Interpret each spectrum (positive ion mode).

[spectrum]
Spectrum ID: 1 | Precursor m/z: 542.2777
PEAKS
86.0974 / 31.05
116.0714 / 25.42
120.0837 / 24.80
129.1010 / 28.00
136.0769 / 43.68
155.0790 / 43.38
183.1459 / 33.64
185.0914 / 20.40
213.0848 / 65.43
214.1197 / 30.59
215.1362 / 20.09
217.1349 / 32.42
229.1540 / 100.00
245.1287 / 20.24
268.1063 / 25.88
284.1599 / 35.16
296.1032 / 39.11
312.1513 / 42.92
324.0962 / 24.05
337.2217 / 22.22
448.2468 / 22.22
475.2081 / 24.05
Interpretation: Small ions: 116.0714 C5H10NO2+, 86.0974 C5H12N+. RT 4.8 min.

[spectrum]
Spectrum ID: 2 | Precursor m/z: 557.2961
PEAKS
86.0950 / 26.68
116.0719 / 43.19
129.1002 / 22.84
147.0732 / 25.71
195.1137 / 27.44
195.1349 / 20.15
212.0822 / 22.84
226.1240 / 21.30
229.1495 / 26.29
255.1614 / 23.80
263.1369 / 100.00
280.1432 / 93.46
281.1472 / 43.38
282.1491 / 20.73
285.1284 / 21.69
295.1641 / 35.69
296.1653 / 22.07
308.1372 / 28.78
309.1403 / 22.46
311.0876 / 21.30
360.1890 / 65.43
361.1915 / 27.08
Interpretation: Small ions: 116.0719 C5H10NO2+, 86.0950 C5H12N+. RT 5.1 min.

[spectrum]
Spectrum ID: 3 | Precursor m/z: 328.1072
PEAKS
128.0688 / 5.85
140.0498 / 5.46 <C10H6N+ loss of C10H8N2O2>
167.0605 / 21.23 <C11H7N2+ loss of C9H7NO2>
168.0601 / 8.25
185.0708 / 33.20 <C11H9N2O+ loss of C9H5NO>
186.0731 / 7.48
195.0556 / 7.64 <C12H7N2O+ loss of C8H7NO>
196.0561 / 6.78
213.0665 / 16.16 <C12H9N2O2+ loss of C8H5N>
214.0634 / 13.13
255.0922 / 10.54 <C18H11N2+ loss of C2H3NO2>
280.1425 / 4.11
281.0928 / 11.90
281.2014 / 3.80
282.1024 / 100.00 <C19H12N3+ loss of CH2O2>
283.1049 / 17.98
284.1162 / 22.28 <C19H14N3+ loss of CO2>
296.1038 / 4.50
300.1126 / 6.24 <C19H14N3O+ loss of CO>
310.0950 / 71.88 <C20H12N3O+ loss of H2O>
311.0966 / 16.00
324.0931 / 3.49
Interpretation: Ion C20H14N3O2+, likely [M+H]+ of C20H13N3O2; structure open. Confidence 0.82. RT 5.0 min.
Chance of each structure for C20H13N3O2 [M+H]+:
- 1-(1H-indol-3-yl)-9H-pyrido[3,4-b]indole-3-carboxylic acid, O=C(O)c1cc2c([nH]c3ccccc32)c(-c2c[nH]c3ccccc23)n1, p=0.45
- Bisindolylmaleimide, O=C1N=C(O)C(c2c[nH]c3ccccc23)=C1c1c[nH]c2ccccc12, p=0.03
- none of these, p=0.52

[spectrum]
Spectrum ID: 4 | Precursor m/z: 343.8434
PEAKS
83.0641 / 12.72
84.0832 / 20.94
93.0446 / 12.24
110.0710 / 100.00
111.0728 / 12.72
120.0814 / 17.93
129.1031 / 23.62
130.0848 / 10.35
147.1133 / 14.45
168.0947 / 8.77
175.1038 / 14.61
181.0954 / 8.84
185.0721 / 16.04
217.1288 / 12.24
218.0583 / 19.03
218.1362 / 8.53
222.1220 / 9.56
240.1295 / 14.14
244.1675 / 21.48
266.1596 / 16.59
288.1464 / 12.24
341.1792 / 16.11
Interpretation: Unknown. RT 4.7 min.

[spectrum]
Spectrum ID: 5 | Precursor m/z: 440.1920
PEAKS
129.1009 / 2.23
167.0605 / 12.50 <C11H7N2+>
168.0656 / 3.88
185.0704 / 22.55 <C11H9N2O+>
186.0738 / 2.67
195.0546 / 10.33 <C12H7N2O+>
196.0556 / 2.54
212.0811 / 2.99
213.0652 / 23.10 <C12H9N2O2+>
214.0670 / 3.09
224.0830 / 3.37
248.1188 / 3.38
262.1344 / 4.97 <C17H16N3+ loss of C5H10N2O5>
266.1283 / 16.10 <C16H16N3O+ loss of C6H10N2O4>
267.1281 / 4.16
280.1436 / 100.00
281.1461 / 21.66
282.1506 / 3.99
296.1009 / 10.52
308.1369 / 11.58
309.1386 / 3.12
Interpretation: Ion C22H26N5O5+, likely [M+H]+ of C22H25N5O5; structure open. Confidence 0.79. RT 5.1 min.
Chance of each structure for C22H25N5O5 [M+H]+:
- CC(C)CC(NC(=O)c1cc2c(cn1)[nH]c1ccccc12)C(=O)NC(CC(N)=O)C(=O)O (in silico), p=0.18
- none of these, p=0.82

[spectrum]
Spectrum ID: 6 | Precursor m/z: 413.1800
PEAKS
110.0700 / 5.46 <C5H8N3+>
129.0979 / 3.21
136.0735 / 3.70
167.0607 / 13.78 <C11H7N2+>
185.0703 / 29.22 <C11H9N2O+>
185.1088 / 3.91
186.0673 / 4.16 <C10H8N3O+>
195.0553 / 12.02 <C12H7N2O+>
209.1297 / 3.00
211.1429 / 3.21
212.0827 / 14.73 <C12H10N3O+>
213.0651 / 19.42 <C12H9N2O2+>
214.0691 / 7.51
242.1260 / 6.17
262.1303 / 9.27
270.1180 / 3.07
280.1440 / 100.00 <C17H18N3O+ loss of C4H7NO4>
281.1482 / 23.02
282.1505 / 5.04
298.1234 / 3.21
299.1631 / 3.07
308.1353 / 6.73
Interpretation: Ion C21H25N4O5+, likely [M+H]+ of C21H24N4O5; structure open. Likely class: Carboxylic acids and derivatives. Confidence 0.77. RT 5.2 min.

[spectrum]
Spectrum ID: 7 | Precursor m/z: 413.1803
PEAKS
129.1013 / 25.63 <C6H13N2O+>
130.0640 / 14.00 <C9H8N+>
154.1573 / 23.80
167.0606 / 29.42 <C11H7N2+>
173.0765 / 12.18
185.0702 / 34.86 <C11H9N2O+>
185.1393 / 13.16 <C8H17N4O+>
191.1176 / 18.91 <C11H15N2O+>
210.2179 / 57.13
213.0626 / 27.32 <C7H9N4O4+>
213.1236 / 13.59 <C10H17N2O3+>
214.1026 / 12.32
217.1328 / 15.12 <C13H17N2O+ loss of C8H8N2O4>
243.0151 / 11.90
267.2455 / 12.89
280.1447 / 100.00 <C17H18N3O+ loss of C4H7NO4>
281.1479 / 22.27
300.1601 / 11.63 <C18H22NO3+ loss of C3H3N3O2>
331.2061 / 13.72
343.8617 / 14.15
362.2357 / 11.49
370.1168 / 14.84
Interpretation: Ion C21H25N4O5+, likely [M+H]+ of C21H24N4O5; structure open. This scan alone may not settle the call. Confidence 0.73. RT 5.3 min.

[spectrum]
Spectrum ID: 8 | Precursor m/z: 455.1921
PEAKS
116.0707 / 3.13
129.1031 / 2.92
158.0631 / 2.46
167.0603 / 12.23 <C11H7N2+>
176.0626 / 2.25
185.0708 / 22.51 <C11H9N2O+>
186.0709 / 4.61 <C3H12N3O6+>
195.0545 / 11.33 <C12H7N2O+>
211.1405 / 2.57
212.0810 / 11.86 <C12H10N3O+>
213.0663 / 17.19 <C12H9N2O2+>
214.0639 / 3.96
249.0942 / 2.57
251.1500 / 2.59
280.1431 / 100.00 <C17H18N3O+ loss of C6H9NO5>
281.1467 / 21.31
282.1417 / 2.50
296.1028 / 17.31 <C16H14N3O3+ loss of C7H13NO3>
297.1035 / 2.11
308.1374 / 5.17 <C18H18N3O2+ loss of C5H9NO4>
309.1375 / 2.18
324.0966 / 6.39 <C17H14N3O4+ loss of C6H13NO2>
Interpretation: Ion formula probably C23H27N4O6+. Confidence 0.53. RT 5.3 min.

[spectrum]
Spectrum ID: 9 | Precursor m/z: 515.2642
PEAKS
110.0709 / 65.43 <C5H8N3+>
116.0725 / 34.96 <C5H10NO2+>
120.0807 / 20.75 <C8H10N+>
155.0626 / 22.33
155.0830 / 27.42 <C7H11N2O2+>
169.0769 / 43.46 <C11H9N2+>
211.1243 / 34.59 <C14H15N2+>
212.1312 / 26.71
215.1425 / 20.75 <C15H19O+>
217.1319 / 39.33
229.1560 / 72.80 <C11H21N2O3+>
244.1638 / 25.73 <C11H22N3O3+>
245.1257 / 22.57
275.1163 / 28.76
298.1347 / 23.18 <C20H16N3+>
374.1834 / 93.31 <C23H24N3O2+ loss of C7H11NO2>
375.1828 / 35.08
399.2012 / 19.79 <C21H27N4O4+ loss of C9H8>
402.1802 / 100.00 <C24H24N3O3+ loss of C6H11NO>
403.1862 / 19.06
404.1836 / 21.00
499.2318 / 19.18 <C29H31N4O4+ loss of CH4>
Interpretation: Ion formula probably C30H35N4O4+. Confidence 0.51. RT 4.8 min.

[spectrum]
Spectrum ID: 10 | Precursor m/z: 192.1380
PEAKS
88.0729 / 5.18
91.0543 / 54.69 <C7H7+ from *c1cccc(C)c1>
92.0588 / 5.02
92.8998 / 4.77
93.9950 / 6.17
96.0996 / 5.35
98.0561 / 5.10
100.0747 / 8.72 <C5H10NO+ from *C(=O)N(CC)CC>
107.0461 / 5.18
109.0639 / 6.58 <C7H9O+ loss of C5H9N>
115.9817 / 4.77
118.0653 / 15.21 <C8H8N+ loss of C4H10O>
119.0483 / 100.00 <C8H7O+ from *C(=O)c1cccc(C)c1>
120.0528 / 12.50
122.0684 / 4.77
133.9279 / 4.69
135.0426 / 20.40
139.0154 / 6.17
147.0450 / 5.51
157.9867 / 4.77
179.0902 / 5.02
192.1351 / 7.32
Interpretation: [M+H]+ of C12H17NO, probably DEET, CCN(CC)C(=O)c1cccc(C)c1. Likely class: Benzene and substituted derivatives. This scan alone may not settle the call. Confidence 0.84. RT 5.3 min.
Chance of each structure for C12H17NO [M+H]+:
- DEET, CCN(CC)C(=O)c1cccc(C)c1, p=0.84
- none of these, p=0.16

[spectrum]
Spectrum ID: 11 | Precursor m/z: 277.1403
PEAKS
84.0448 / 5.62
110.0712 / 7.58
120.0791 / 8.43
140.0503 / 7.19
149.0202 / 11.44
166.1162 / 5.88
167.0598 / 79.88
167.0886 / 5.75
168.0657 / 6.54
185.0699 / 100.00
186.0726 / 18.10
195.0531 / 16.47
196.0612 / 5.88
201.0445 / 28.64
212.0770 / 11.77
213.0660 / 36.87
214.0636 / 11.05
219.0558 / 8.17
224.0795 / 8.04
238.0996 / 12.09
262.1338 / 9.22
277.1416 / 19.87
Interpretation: Ion formula probably C14H22NaO4+. This ion alone may not settle the call. Much of the strong signal is not assigned to this ion. RT 5.1 min.

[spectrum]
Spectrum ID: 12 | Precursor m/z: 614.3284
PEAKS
116.0701 / 8.20 <C5H10NO2+>
148.0511 / 2.04
166.0607 / 3.12
176.0465 / 4.62 <C8H6N3O2+>
183.1493 / 43.04 <C10H19N2O+>
184.1527 / 4.99
194.0559 / 6.90 <C8H8N3O3+>
211.1438 / 34.52 <C11H19N2O2+>
212.1461 / 5.53
229.1547 / 12.06 <C11H21N2O3+>
243.1265 / 2.54
244.1292 / 2.49
261.1344 / 100.00
262.1371 / 14.79
263.1377 / 3.06
289.1289 / 38.67
290.1320 / 6.43
326.2058 / 16.98
327.2083 / 3.12
386.1816 / 8.70
499.2618 / 2.37
612.3174 / 2.08
Interpretation: Ion formula probably C30H44N7O7+. Confidence 0.57. RT 4.4 min.

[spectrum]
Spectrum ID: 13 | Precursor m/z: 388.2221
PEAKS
86.0961 / 14.00 <C5H12N+>
96.0781 / 10.33
98.0956 / 9.94 <C6H12N+>
107.0484 / 8.18 <C7H7O+>
112.1121 / 7.96 <C7H14N+>
121.0865 / 7.40 <C5H13O3+>
130.0654 / 98.63 <C9H8N+>
144.0987 / 7.40
158.0599 / 51.03 <C10H8NO+>
159.0651 / 8.18
160.0738 / 7.28
175.0919 / 7.85
185.0914 / 14.69 <C8H13N2O3+>
200.1090 / 7.28 <C13H14NO+ loss of C8H16N2O3>
213.1570 / 9.66
226.1225 / 7.23 <C15H16NO+ loss of C6H14N2O3>
241.1537 / 100.00 <C12H21N2O3+ loss of C9H9NO>
242.1557 / 25.20
243.1477 / 27.91 <C15H19N2O+ loss of C6H11NO3>
257.1829 / 8.07
258.1889 / 8.13
370.2093 / 22.58 <C21H28N3O3+ loss of H2O>
Interpretation: Ion formula probably C21H30N3O4+. This scan alone may not settle the call. Confidence 0.78. RT 5.0 min.

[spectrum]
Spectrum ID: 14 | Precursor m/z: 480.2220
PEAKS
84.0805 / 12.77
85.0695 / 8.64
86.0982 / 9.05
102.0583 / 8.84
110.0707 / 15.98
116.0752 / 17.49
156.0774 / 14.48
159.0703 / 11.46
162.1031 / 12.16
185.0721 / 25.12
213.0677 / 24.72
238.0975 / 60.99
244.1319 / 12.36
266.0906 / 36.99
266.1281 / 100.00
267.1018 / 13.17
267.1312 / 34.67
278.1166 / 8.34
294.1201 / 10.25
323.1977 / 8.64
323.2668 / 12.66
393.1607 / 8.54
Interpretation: Small ions: 86.0982 C5H12N+, 84.0805 C5H10N+. RT 5.3 min.

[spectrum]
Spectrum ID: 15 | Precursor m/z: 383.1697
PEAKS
110.0721 / 9.25 <C5H8N3+>
160.1099 / 6.43
167.0595 / 18.09 <C11H7N2+>
185.0707 / 71.78 <C11H9N2O+ loss of C9H14N2O3>
186.0754 / 13.10
195.0551 / 23.23 <C12H7N2O+ loss of C8H16N2O3>
212.0810 / 8.76 <C12H10N3O+ loss of C8H13NO3>
212.1671 / 7.96
213.0655 / 24.35 <C12H9N2O2+ loss of C8H14N2O2>
214.0663 / 7.80
221.1065 / 8.04 <C15H13N2+ loss of C5H10N2O4>
224.0816 / 13.18 <C13H10N3O+ loss of C7H13NO3>
225.0798 / 8.36 <C12H9N4O+ loss of C8H14O3>
238.0934 / 6.92
240.2712 / 6.59
248.1171 / 18.25 <C16H14N3+ loss of C4H9NO4>
266.1276 / 100.00 <C16H16N3O+ loss of C4H7NO3>
266.1715 / 7.64
267.1321 / 23.88
291.3646 / 6.83
304.1121 / 6.67
313.2040 / 8.68
Interpretation: Tentatively CC(NC(=O)C(NC(=O)c1cc2c(cn1)[nH]c1ccccc12)C(C)C)C(=O)O or a related isomer (C20H22N4O4, [M+H]+). Likely class: Carboxylic acids and derivatives. This scan alone may not settle the call. Confidence 0.61. RT 5.3 min.
Chance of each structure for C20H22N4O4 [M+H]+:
- CC(NC(=O)C(NC(=O)c1cc2c(cn1)[nH]c1ccccc12)C(C)C)C(=O)O, p=0.61
- none of these, p=0.39

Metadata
Source given for the study: environmental samples
Instrument: maXis
Preparation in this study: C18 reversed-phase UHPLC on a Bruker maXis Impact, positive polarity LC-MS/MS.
Material: bacterial isolate
Setting: cave
Project: Cave Bacteria Metabolic Profiling
